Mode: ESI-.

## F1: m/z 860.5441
1. 93.0101	242
2. 172.7949	246
3. 277.2178	698 [C18H29O2-]
4. 301.2178	999 [C20H29O2-]
5. 316.0882	221
6. 779.4819	417
7. 786.5373	312
Interpretation: A weak lead: PC 40:8;O2, C48H80NO10P, [M-H]-. (p = 0.57). Retention time: 7.3 min. Energy setting: 30.

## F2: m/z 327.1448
1. 50.9212	402
2. 59.0139	999 [C2H3O2-]
3. 199.9949	418
Interpretation: Best ion formula, uncertain: C16H23O7-. (p = 0.83) The spectrum may be mixed. Retention time: 7.3 min. Energy setting: 30.

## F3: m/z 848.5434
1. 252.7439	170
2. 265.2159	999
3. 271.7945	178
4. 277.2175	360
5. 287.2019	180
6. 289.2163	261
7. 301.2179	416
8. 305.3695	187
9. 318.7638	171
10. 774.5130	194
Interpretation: The ion is C47H79NO10P-. Retention time: 7.3 min. Energy setting: 30.

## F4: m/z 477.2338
1. 59.0139	999 [C2H3O2-]
2. 97.0662	277 [C6H9O-]
3. 103.9576	240
4. 223.9644	245
5. 259.3193	212
6. 406.9665	257
Interpretation: Best ion formula, uncertain: C22H37O11-. (p = 0.56) The spectrum may be mixed. Retention time: 7.3 min. Energy setting: 30.

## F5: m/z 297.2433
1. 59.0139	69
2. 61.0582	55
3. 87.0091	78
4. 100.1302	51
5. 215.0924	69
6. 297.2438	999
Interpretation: The ion is C18H33O3-. The spectrum may be mixed. Retention time: 7.3 min. Energy setting: 30.

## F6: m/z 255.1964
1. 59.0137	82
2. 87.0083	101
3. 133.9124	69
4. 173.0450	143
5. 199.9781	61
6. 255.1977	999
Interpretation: Best ion formula, uncertain: C15H27O3-. The spectrum may be mixed. Retention time: 7.3 min. Energy setting: 30.

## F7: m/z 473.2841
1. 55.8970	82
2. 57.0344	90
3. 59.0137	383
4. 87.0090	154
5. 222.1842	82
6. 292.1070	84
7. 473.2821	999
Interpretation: Unknown. The spectrum may be mixed. Retention time: 7.3 min. Energy setting: 30.

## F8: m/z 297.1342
1. 59.0139	999 [C2H3O2-]
2. 278.0884	796
3. 297.1353	929 [precursor]
Interpretation: Best ion formula, uncertain: C15H21O6-. A better scan would help confirm this. (p = 0.89) The spectrum may be mixed. Retention time: 7.3 min. Energy setting: 30.

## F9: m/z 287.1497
1. 59.0139	999 [C2H3O2-]
2. 69.9186	41
3. 71.0135	41 [C3H3O2-]
4. 87.0090	80 [C3H3O3-]
5. 98.9283	47
6. 113.0612	40 [C6H9O2-]
7. 185.9622	59
8. 203.9735	102
9. 227.9737	155
10. 236.9298	43
Interpretation: Best ion formula, uncertain: C14H23O6-. (p = 0.57) The spectrum may be mixed. Retention time: 7.3 min. Energy setting: 30.

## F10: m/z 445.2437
1. 59.0140	999 [C2H3O2-]
2. 68.8942	151
3. 112.9863	161
4. 411.2838	145
Interpretation: Best ion formula, uncertain: C22H37O9-. A better scan would help confirm this. (p = 0.74) The spectrum may be mixed. Retention time: 7.3 min. Energy setting: 30.

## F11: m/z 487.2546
1. 59.0137	999 [C2H3O2-]
2. 87.0088	474 [C3H3O3-]
3. 113.0612	555 [C6H9O2-]
4. 231.9768	482
Interpretation: Best ion formula, uncertain: C24H39O10-. A better scan would help confirm this. (p = 0.79) The spectrum may be mixed. Retention time: 7.3 min. Energy setting: 30.

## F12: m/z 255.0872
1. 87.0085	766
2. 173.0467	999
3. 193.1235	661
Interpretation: Best ion formula, uncertain: C12H15O6-. The spectrum may be mixed. Retention time: 7.3 min. Energy setting: 30.

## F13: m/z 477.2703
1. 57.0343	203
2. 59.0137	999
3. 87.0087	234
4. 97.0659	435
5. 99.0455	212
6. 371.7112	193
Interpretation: Ranked ion formulas (unconfirmed): C23H41O10-, score 0.89. Under C23H41O10-: fragment formulas: 99.0455 C5H7O2-, 97.0659 C6H9O-, 87.0087 C3H3O3-, 59.0137 C2H3O2-, 57.0343 C3H5O-. The spectrum may be mixed. Retention time: 7.3 min. Energy setting: 30.

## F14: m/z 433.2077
1. 59.0139	999 [C2H3O2-]
2. 73.0296	181 [C3H5O2-]
3. 185.0829	219 [C9H13O4-]
4. 187.9434	186
5. 244.9760	272
6. 302.2160	192
Interpretation: The ion is C20H33O10-. A better scan would help confirm this. (p = 0.96). Retention time: 7.3 min. Energy setting: 30.

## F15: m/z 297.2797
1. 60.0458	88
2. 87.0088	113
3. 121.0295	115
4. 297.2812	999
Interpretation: Best ion formula, uncertain: C19H37O2-. May be an in-source fragment. The spectrum may be mixed. Retention time: 7.3 min. Energy setting: 30.

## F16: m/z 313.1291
1. 59.0138	999 [C2H3O2-]
2. 78.0939	170
3. 87.0088	309 [C3H3O3-]
Interpretation: Best ion formula, uncertain: C15H21O7-. (p = 0.76) The spectrum may be mixed. Retention time: 7.3 min. Energy setting: 30.

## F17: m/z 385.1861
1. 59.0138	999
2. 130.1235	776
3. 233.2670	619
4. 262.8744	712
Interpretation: Best ion formula, uncertain: C19H29O8-. Some main peaks are unassigned, so the spectrum may be mixed. The spectrum may be mixed. Retention time: 7.3 min. Energy setting: 30.

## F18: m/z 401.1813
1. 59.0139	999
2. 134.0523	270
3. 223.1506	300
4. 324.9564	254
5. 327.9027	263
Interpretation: Best ion formula, uncertain: C19H29O9-. The spectrum may be mixed. Retention time: 7.3 min. Energy setting: 30.

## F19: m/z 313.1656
1. 59.0137	999 [C2H3O2-]
2. 87.0089	249 [C3H3O3-]
3. 91.0228	319
4. 134.8955	259
5. 276.2084	220
6. 313.1667	410 [precursor]
Interpretation: Best ion formula, uncertain: C16H25O6-. (p = 0.72) The spectrum may be mixed. Retention time: 7.3 min. Energy setting: 30.

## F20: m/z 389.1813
1. 59.0139	999 [C2H3O2-]
2. 68.0460	73
3. 89.8831	69
4. 126.9546	75
5. 169.8241	65
6. 329.1592	75
7. 360.8992	71
Interpretation: Best ion formula, uncertain: C18H29O9-. (p = 0.83) The spectrum may be mixed. Retention time: 7.3 min. Energy setting: 30.

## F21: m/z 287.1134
1. 59.0138	999 [C2H3O2-]
2. 66.9576	61
3. 87.0092	90 [C3H3O3-]
4. 227.9726	144
5. 287.1143	153 [precursor]
Interpretation: Best ion formula, uncertain: C13H19O7-. (p = 0.56) The spectrum may be mixed. Retention time: 7.3 min. Energy setting: 30.

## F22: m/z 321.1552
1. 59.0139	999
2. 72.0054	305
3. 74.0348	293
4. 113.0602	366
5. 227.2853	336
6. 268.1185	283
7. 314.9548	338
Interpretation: Best ion formula, uncertain: C14H25O8-. A better scan would help confirm this. Retention time: 7.3 min. Energy setting: 30.

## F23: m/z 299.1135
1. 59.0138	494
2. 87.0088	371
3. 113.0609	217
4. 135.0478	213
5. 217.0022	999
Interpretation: The ion is C14H19O7-. A better scan would help confirm this. The spectrum may be mixed. Retention time: 7.3 min. Energy setting: 30.

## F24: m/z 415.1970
1. 57.0347	243 [C3H5O-]
2. 59.0139	999 [C2H3O2-]
3. 87.0086	205 [C3H3O3-]
4. 320.2342	167
Interpretation: Best ion formula, uncertain: C20H31O9-. (p = 0.55) The spectrum may be mixed. Retention time: 7.3 min. Energy setting: 30.

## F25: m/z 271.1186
1. 59.0139	412 [C2H3O2-]
2. 104.9096	213
3. 183.1031	278 [C10H15O3- (C3H4O3 lost)]
4. 227.1307	410
5. 271.1190	999 [precursor]
Interpretation: Best ion formula, uncertain: C13H19O6-. (p = 0.77). Retention time: 7.3 min. Energy setting: 30.
Possible structures for C13H20O6 [M-H]- (probability): Asperitaconic acid B, C=C(C(=O)O)C(CCCCCCOC(C)=O)C(=O)O (0.09) | CC(=O)OCC12C(C)C=CC(O)C1OC(C)(O)C2O (0.03) | none of these (0.88)

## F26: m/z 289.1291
1. 54.9269	82
2. 58.0062	89
3. 59.0139	999 [C2H3O2-]
4. 66.9872	80
5. 87.0093	104 [C3H3O3-]
6. 114.9372	77
7. 228.9748	93
8. 289.1268	105 [precursor]
Interpretation: Best ion formula, uncertain: C13H21O7-. (p = 0.80). Retention time: 7.3 min. Energy setting: 30.

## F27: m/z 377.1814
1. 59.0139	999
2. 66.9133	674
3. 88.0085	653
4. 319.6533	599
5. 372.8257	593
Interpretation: Best ion formula, uncertain: C17H29O9-. Some main peaks are unassigned, so the spectrum may be mixed. The spectrum may be mixed. Retention time: 7.3 min. Energy setting: 30.

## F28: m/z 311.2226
1. 134.9827	364
2. 223.2066	702 [C15H27O- (C3H4O3 lost)]
3. 311.2228	999 [precursor]
Interpretation: Best ion formula, uncertain: C18H31O4-. A better scan would help confirm this. (p = 0.89) The spectrum may be mixed. Retention time: 7.3 min. Energy setting: 30.

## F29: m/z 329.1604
1. 54.9593	194
2. 59.0137	999 [C2H3O2-]
3. 87.0085	372 [C3H3O3-]
4. 143.0714	417 [C7H11O3-]
5. 175.9348	163
6. 245.1896	170
7. 260.2980	167
8. 329.1596	870 [precursor]
Interpretation: Best ion formula, uncertain: C16H25O7-. A better scan would help confirm this. (p = 0.82) The spectrum may be mixed. Retention time: 7.3 min. Energy setting: 30.

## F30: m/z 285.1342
1. 59.0138	999 [C2H3O2-]
2. 87.0088	710 [C3H3O3-]
3. 121.0299	633 [C7H5O2-]
4. 130.1229	484
5. 149.0403	457
6. 267.2006	603
7. 285.1346	561 [precursor]
Interpretation: Best ion formula, uncertain: C14H21O6-. (p = 0.57) The spectrum may be mixed. Retention time: 7.3 min. Energy setting: 30.

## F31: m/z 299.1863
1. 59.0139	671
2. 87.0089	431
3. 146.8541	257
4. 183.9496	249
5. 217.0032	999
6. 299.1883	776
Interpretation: No annotation. The spectrum may be mixed. Retention time: 7.3 min. Energy setting: 30.

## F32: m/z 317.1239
1. 57.0345	206 [C3H5O-]
2. 59.0139	999 [C2H3O2-]
3. 87.0088	388 [C3H3O3-]
4. 95.0504	138 [C6H7O-]
5. 99.0454	361 [C5H7O2-]
6. 113.0612	181 [C6H9O2-]
7. 137.1719	116
8. 159.1435	124
9. 257.1449	166
Interpretation: Best ion formula, uncertain: C14H21O8-. (p = 0.57) The spectrum may be mixed. Retention time: 7.3 min. Energy setting: 30.

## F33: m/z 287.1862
1. 59.0138	999 [C2H3O2-]
2. 91.1037	32
3. 97.0674	34
4. 203.9734	118
5. 227.9739	125
Interpretation: Best ion formula, uncertain: C15H27O5-. Another ion of the same compound would help confirm this. (p = 0.87) The spectrum may be mixed. Retention time: 7.3 min. Energy setting: 30.

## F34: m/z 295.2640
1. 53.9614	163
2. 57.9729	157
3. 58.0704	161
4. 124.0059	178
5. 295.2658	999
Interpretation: Best ion formula, uncertain: C19H35O2-. Retention time: 7.3 min. Energy setting: 30.

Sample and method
Source: Caenorhabditis elegans
Instrument: Thermo Orbitrap ID-X Tribrid
Preparation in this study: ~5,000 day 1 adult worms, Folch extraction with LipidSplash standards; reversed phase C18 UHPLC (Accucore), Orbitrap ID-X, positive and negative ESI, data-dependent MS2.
Sample: genotype: osm-8(dr170) mutant; time: day 1 adult; method: negative mode lipidomics, C18; material: whole worms (day 1 adults); medium: NGM plates with OP50, 51 mM NaCl
Title: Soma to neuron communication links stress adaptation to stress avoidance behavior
